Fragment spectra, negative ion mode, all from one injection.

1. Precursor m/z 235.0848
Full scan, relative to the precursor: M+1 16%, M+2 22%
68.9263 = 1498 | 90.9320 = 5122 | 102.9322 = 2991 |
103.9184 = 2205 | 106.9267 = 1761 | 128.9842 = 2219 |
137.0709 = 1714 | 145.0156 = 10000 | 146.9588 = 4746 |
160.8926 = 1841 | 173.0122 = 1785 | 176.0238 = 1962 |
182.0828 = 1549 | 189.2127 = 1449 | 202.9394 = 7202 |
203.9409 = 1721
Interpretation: Likely inorganic or metal-containing ion. A better scan would help confirm this. Retention time: 1148 s. Collision energy 21.5.

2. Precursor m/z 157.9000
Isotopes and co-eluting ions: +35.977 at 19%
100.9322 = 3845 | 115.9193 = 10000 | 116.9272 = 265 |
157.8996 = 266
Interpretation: Likely inorganic or metal-containing ion. Retention time: 1149 s. Collision energy 21.5.

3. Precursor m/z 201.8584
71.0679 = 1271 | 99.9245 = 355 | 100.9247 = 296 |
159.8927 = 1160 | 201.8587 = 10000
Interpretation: Likely inorganic or metal-containing ion. The spectrum may be mixed. Retention time: 1149 s. Collision energy 21.5.

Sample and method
Organism or sample type: Solanum lycopersicum
MS platform: Thermo Q Exactive Plus Orbitrap
Sample metadata: extract: isopropanol/chloroform/methanol lipid extraction; method: C30 reversed phase, negative mode; material: roots; treatment: hypoxia (48 h waterlogging); strain: Moneymaker; chromatography: Reversed phase; Thermo Accucore C30 (150 x 2.1mm,2.6um)
Project: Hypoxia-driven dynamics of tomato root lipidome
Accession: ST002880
